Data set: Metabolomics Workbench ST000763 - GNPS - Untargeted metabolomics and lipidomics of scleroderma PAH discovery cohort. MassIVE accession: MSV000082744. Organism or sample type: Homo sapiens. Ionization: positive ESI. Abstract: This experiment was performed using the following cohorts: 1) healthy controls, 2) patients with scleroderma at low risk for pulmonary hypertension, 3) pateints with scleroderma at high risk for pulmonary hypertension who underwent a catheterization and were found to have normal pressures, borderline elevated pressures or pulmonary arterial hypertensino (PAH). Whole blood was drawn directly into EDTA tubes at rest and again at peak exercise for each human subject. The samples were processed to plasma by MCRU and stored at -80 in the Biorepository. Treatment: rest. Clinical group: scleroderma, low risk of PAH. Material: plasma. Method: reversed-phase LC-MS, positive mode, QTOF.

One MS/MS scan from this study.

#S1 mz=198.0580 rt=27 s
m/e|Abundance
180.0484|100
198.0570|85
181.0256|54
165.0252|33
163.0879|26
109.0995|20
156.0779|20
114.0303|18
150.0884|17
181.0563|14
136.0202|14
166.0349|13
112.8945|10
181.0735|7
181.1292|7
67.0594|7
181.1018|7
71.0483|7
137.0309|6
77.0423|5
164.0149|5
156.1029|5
Best ion formula, uncertain: C9H12NO2S+. The call may need more than this one scan.
